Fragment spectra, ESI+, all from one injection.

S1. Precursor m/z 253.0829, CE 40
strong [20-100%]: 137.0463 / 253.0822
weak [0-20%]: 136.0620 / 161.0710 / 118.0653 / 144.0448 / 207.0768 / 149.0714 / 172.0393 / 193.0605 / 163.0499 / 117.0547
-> The ion is C11H13N2O5+. A better scan would help confirm this. The spectrum may be mixed. RT 95 s.

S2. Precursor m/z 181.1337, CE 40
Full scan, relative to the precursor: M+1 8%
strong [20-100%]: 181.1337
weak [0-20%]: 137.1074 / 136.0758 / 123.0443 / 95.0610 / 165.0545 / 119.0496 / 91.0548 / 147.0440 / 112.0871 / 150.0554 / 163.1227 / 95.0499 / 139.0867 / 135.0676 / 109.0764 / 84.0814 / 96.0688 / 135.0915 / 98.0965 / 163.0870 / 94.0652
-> Tentative composition C10H17N2O+. Confidence 0.54. RT 95 s.
Peaks: 181.1337 C10H17N2O+ precursor; 163.1227 C10H15N2+ loss of H2O; 139.0867 C7H11N2O+ loss of C3H6; 137.1074 C8H13N2+ loss of C2H4O; 136.0758 C8H10NO+ loss of C2H7N; 135.0915 C8H11N2+ loss of C2H6O; 109.0764 C6H9N2+ loss of C4H8O; 98.0965 C6H12N+ loss of C4H5NO; 95.0610 C5H7N2+ loss of C5H10O; 95.0499 C6H7O+ loss of C4H10N2; 94.0652 C6H8N+ loss of C4H9NO; 91.0548 C7H7+ loss of C3H10N2O; 84.0814 C5H10N+ loss of C5H7NO

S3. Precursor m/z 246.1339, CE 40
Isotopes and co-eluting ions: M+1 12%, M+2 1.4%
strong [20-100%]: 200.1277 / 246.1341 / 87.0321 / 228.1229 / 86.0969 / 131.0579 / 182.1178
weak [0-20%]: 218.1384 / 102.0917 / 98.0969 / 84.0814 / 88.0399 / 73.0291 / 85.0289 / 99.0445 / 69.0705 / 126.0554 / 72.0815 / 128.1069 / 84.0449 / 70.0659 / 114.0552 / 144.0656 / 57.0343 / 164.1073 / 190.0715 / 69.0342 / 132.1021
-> The ion is C11H20NO5+. Class: Carboxylic acids and derivatives. Confidence 1.00. RT 97 s.
Peaks: 246.1341 C11H20NO5+ precursor; 228.1229 C11H18NO4+ loss of H2O; 190.0715 C7H12NO5+ loss of C4H8; 182.1178 C10H16NO2+ loss of CH2O2 + H2O; 164.1073 C10H14NO+ loss of CH6O4; 144.0656 C6H10NO3+ loss of C5H10O2; 128.1069 C7H14NO+ loss of C4H6O4; 126.0554 C6H8NO2+ loss of C5H12O3; 114.0552 C5H8NO2+ loss of C6H12O3; 102.0917 C5H12NO+ loss of C6H8O4; 99.0445 C5H7O2+ loss of C6H13NO3; 98.0969 C6H12N+ loss of C5H8O5; 88.0399 C3H6NO2+ loss of C8H14O3; 86.0969 C5H12N+ loss of C6H8O5; 85.0289 C4H5O2+ loss of C7H15NO3; 84.0814 C5H10N+ loss of C6H10O5; 84.0449 C4H6NO+ loss of C7H14O4; 73.0291 C3H5O2+ loss of C8H15NO3; 72.0815 C4H10N+ loss of C7H10O5; 70.0659 C4H8N+ loss of C7H12O5; 69.0705 C5H9+ loss of C6H11NO5; 57.0343 C3H5O+ loss of C8H15NO4

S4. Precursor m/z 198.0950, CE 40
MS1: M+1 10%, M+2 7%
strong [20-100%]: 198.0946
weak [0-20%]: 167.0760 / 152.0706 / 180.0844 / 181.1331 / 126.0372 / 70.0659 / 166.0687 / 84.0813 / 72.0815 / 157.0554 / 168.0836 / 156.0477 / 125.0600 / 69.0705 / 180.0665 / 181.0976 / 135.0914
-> Neutral losses: H2O to 180.0844, CH4O to 166.0687. Small ions: 84.0813 C5H10N+, 72.0815 C4H10N+, 70.0659 C4H8N+, 69.0705 C5H9+. Commonly read as 70.0659 (proline immonium), though other structures fit. RT 99 s.

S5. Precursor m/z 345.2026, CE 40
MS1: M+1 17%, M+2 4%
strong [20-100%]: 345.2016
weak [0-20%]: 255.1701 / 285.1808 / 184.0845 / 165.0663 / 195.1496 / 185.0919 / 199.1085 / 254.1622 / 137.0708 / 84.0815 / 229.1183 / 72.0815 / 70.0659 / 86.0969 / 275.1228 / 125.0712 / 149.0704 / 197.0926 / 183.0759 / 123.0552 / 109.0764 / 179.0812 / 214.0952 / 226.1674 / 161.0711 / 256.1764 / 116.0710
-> Candidate ion formulas, none certain: C16H29N2O6+, score 0.56. If right, neutral C16H28N2O6, [M+H]+. If C16H29N2O6+: fragments: 285.1808 C14H25N2O4+, 255.1701 C13H23N2O3+, 229.1183 C10H17N2O4+, 199.1085 C9H15N2O3+, 197.0926 C9H13N2O3+, 195.1496 C11H19N2O+, 185.0919 C8H13N2O3+, 165.0663 C8H9N2O2+, 161.0711 C9H9N2O+, 137.0708 C7H9N2O+, 125.0712 C6H9N2O+, 123.0552 C6H7N2O+, 116.0710 C5H10NO2+, 109.0764 C6H9N2+, 86.0969 C5H12N+, 84.0815 C5H10N+, 72.0815 C4H10N+, 70.0659 C4H8N+. RT 99 s.

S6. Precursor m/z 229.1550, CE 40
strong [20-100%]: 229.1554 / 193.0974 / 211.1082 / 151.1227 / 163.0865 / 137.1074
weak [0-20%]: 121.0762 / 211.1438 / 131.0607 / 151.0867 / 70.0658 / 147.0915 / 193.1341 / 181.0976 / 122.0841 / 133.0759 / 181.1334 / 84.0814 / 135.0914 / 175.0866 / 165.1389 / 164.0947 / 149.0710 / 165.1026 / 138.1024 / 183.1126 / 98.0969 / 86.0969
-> The ion is C11H21N2O3+. A better scan would help confirm this. Confidence 0.92. The spectrum may be mixed. RT 100 s.
Peaks: 229.1554 C11H21N2O3+ precursor; 193.1341 C11H17N2O+ loss of 2 H2O; 183.1126 C9H15N2O2+ loss of C2H6O; 181.1334 C10H17N2O+ loss of CH4O2; 181.0976 C9H13N2O2+ loss of C2H8O; 165.1389 C10H17N2+ loss of CH2O2 + H2O; 165.1026 C9H13N2O+ loss of C2H8O2; 164.0947 C9H12N2O+•; 163.0865 C9H11N2O+ loss of C2H10O2; 151.1227 C9H15N2+ loss of C2H6O3; 151.0867 C8H11N2O+ loss of C3H10O2; 149.0710 C8H9N2O+ loss of C3H12O2; 147.0915 C9H11N2+ loss of C2H10O3; 137.1074 C8H13N2+ loss of C3H8O3; 135.0914 C8H11N2+ loss of C3H10O3; 133.0759 C8H9N2+ loss of C3H12O3; 131.0607 C8H7N2+ loss of C3H14O3; 122.0841 C7H10N2+•; 121.0762 C7H9N2+ loss of C4H12O3; 98.0969 C6H12N+ loss of C5H9NO3; 86.0969 C5H12N+ loss of C6H9NO3; 84.0814 C5H10N+ loss of C6H11NO3; 70.0658 C4H8N+ loss of C7H13NO3

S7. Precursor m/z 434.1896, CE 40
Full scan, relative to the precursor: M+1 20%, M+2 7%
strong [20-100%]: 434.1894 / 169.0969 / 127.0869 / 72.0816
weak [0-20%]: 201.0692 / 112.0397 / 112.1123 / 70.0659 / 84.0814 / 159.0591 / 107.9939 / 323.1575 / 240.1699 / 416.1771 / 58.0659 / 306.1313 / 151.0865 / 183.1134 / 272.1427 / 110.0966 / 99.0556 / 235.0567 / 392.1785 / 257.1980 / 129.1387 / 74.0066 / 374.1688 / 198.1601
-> Ion C17H32N5O4S2+, likely [M+H]+ of C17H31N5O4S2; structure open. Class: Carboxylic acids and derivatives. Confidence 0.86. RT 100 s.
Peaks: 434.1894 C17H32N5O4S2+ precursor; 392.1785 C15H30N5O3S2+ loss of C2H2O; 374.1688 C15H28N5O2S2+ loss of C2H4O2; 323.1575 C12H27N4O2S2+ loss of C5H5NO2; 306.1313 C12H24N3O2S2+ loss of C5H8N2O2; 272.1427 C12H22N3O2S+ loss of C5H10N2O2S; 257.1980 C12H25N4O2+ loss of C5H7NO2S2; 201.0692 C8H13N2O2S+; 198.1601 C10H20N3O+; 183.1134 C9H15N2O2+; 169.0969 C8H13N2O2+; 159.0591 C6H11N2OS+; 151.0865 C8H11N2O+; 129.1387 C7H17N2+; 127.0869 C6H11N2O+; 112.1123 C7H14N+; 112.0397 C5H6NO2+; 110.0966 C7H12N+; 107.9939 C2H6NS2+; 99.0556 C4H7N2O+; 84.0814 C5H10N+; 74.0066 C2H4NS+; 72.0816 C4H10N+; 70.0659 C4H8N+; 58.0659 C3H8N+

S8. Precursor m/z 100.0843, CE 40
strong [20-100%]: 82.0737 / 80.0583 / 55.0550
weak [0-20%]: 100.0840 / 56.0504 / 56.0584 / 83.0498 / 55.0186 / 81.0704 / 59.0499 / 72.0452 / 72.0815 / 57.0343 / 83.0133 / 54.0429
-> The ion is C6H11O+. What was isolated is the M+1 isotope of that ion. The spectrum may be mixed. RT 101 s.

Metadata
Organism or sample type: Mus musculus
Acquired on: ABI Sciex 5600 TripleTOF
Treatment: ovariectomy plus saline injection
Material: Feces
Run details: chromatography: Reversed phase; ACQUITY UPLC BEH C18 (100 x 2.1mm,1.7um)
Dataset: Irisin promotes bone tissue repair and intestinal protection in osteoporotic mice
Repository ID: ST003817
